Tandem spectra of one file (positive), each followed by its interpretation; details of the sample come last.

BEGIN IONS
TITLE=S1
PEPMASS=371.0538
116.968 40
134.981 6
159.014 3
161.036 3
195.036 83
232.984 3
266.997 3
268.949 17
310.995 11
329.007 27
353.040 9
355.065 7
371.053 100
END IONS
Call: Reads as metal adduct ion. tR 3.0 min.

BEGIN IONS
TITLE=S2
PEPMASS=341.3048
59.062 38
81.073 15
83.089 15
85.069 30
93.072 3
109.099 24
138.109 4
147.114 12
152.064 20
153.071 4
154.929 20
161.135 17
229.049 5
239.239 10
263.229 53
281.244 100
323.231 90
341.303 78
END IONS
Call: Best ion formula, uncertain: C21H41O3+. This scan alone may not settle the call. tR 3.1 min.

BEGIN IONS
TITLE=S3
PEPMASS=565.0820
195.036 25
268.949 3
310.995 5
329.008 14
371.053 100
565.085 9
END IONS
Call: Tentative formulas, best first: C16H27N2O16P2+ (94% of fragment height); C27H22N2O8PS+ (100% of fragment height). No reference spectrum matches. tR 3.1 min.

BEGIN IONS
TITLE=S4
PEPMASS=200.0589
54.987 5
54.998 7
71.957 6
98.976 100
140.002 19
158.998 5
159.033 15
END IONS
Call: Likely calcium adduct ion: CaC7H14NO3+. tR 3.1 min.

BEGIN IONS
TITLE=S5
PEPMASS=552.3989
184.073 53 C5H15NO4P+
534.389 11
534.468 3
552.401 100 precursor
END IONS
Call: C28H59NO7P+; most likely C28H58NO7P as [M+H]+. No structure assigned. This scan alone may not settle the call. tR 3.1 min.

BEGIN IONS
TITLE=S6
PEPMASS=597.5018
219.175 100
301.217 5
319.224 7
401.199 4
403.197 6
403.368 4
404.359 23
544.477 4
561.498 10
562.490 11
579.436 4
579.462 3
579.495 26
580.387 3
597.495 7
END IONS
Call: Mass differences fit H2O to 579.495. Tentative formulas, best first: C35H69N2O3S+ (57% of fragment height). The first would be C35H68N2O3S as [M+H]+. Assuming C35H69N2O3S+: main product ions: 579.495 C35H67N2O2S+, 561.498 C35H65N2O3+, 301.217 C20H29O2+, 219.175 C15H23O+. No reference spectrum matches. tR 3.1 min.

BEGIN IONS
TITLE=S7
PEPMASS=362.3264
57.074 6
71.088 5
85.103 3
95.087 4
123.118 3
253.253 29 C17H33O+ loss of C3H11NO3
271.264 7 C17H35O2+ loss of C3H9NO2
327.290 100 C20H39O3+ loss of H2O + NH3
345.300 54 C20H41O4+ loss of NH3
362.327 8 precursor
END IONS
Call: Likely the lipid MG 17:0 (C20H40O4, [M+NH4]+). tR 3.2 min.

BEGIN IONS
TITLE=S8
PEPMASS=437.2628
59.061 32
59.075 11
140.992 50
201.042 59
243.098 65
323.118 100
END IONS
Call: Best ion formula, uncertain: C21H42O7P+. This scan alone may not settle the call. tR 3.2 min.

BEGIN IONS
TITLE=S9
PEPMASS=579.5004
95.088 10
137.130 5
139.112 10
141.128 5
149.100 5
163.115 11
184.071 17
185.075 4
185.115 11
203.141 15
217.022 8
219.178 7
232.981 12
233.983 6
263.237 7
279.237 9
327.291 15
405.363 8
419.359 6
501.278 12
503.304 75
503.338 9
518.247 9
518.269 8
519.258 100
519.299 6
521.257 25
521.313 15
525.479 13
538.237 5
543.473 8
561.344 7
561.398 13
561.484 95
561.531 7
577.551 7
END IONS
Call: Best ion formula, uncertain: C36H67O5+. This scan alone may not settle the call. tR 3.2 min.

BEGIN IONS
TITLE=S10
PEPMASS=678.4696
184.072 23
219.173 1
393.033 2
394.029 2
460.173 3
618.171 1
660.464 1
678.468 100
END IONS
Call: Best ion formula, uncertain: C35H69NO9P+. This scan alone may not settle the call. tR 3.2 min.

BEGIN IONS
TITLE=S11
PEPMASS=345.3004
57.074 7
71.089 7
81.072 3
83.089 3
85.104 5
95.088 4
109.102 5 C8H13+
235.239 3
253.253 24 C17H33O+ loss of C3H8O3
271.263 6 C17H35O2+ loss of C3H6O2
327.288 100 C20H39O3+ loss of H2O
345.302 21 precursor
END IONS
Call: Likely the lipid MG 17:0 (C20H40O4, [M+H]+). tR 3.2 min.

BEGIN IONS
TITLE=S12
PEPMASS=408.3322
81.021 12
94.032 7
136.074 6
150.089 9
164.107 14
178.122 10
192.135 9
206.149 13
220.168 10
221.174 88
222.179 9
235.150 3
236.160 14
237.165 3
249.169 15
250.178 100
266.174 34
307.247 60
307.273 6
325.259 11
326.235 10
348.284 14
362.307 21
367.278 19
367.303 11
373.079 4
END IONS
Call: Tentative formulas, best first: C21H46NO6+ (60% of fragment height). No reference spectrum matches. tR 3.2 min.

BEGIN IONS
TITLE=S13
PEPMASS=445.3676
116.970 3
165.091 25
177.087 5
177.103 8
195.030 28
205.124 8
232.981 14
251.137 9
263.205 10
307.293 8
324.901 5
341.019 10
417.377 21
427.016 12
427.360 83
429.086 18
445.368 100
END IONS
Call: Best ion formula, uncertain: C29H49O3+. tR 3.4 min.

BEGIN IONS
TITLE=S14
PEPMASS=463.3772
139.076 10 C8H11O2+
165.052 17
165.094 15
177.093 45
195.034 7
399.361 17 C28H47O+ loss of CH2O2 + H2O
403.368 19
427.360 35 C29H47O2+ loss of 2 H2O
445.368 100 C29H49O3+ loss of H2O
463.382 95 precursor
END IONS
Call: Best ion formula, uncertain: C29H51O4+. This scan alone may not settle the call. tR 3.4 min.
Chance of each structure for C29H50O4 [M+H]+: 0.09 Alpha-Tocospiro A, CC(=O)C1(O)C(C)=C(C)C(=O)C12CCC(C)(CCCC(C)CCCC(C)CCCC(C)C)O2 | 0.04 6-henicosyl-2,4-dihydroxy-3-methylbenzoic acid, CCCCCCCCCCCCCCCCCCCCCc1cc(O)c(C)c(O)c1C(=O)O | 0.04 CC1=C(CCC(C)(O)CCCC(C)CCCC(C)CCCC(C)C)C(=O)C2(C)OC2(C)C1=O | 0.03 CC(=O)C12OC(C)(CCCC(C)CCCC(C)CCCC(C)C)CCC1(O)C(=O)C(C)=C2C | 0.03 CC1=C(C)C(=O)C2(CCC(C)(O)CCCC(C)CCCC(C)CCCC(C)C)OC2(C)C1=O | 0.77 other

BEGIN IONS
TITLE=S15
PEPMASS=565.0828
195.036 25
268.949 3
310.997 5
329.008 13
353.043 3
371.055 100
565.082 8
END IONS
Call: Tentative formulas, best first: C27H22N2O8PS+ (100% of fragment height). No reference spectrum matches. tR 3.5 min.

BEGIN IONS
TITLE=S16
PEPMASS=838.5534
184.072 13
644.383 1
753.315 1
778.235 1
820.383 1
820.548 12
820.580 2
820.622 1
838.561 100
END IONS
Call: Best ion formula, uncertain: C46H81NO10P+. This scan alone may not settle the call. tR 3.6 min.

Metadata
Species: Homo sapiens
Material: plasma
Method: QTOF positive mode
Data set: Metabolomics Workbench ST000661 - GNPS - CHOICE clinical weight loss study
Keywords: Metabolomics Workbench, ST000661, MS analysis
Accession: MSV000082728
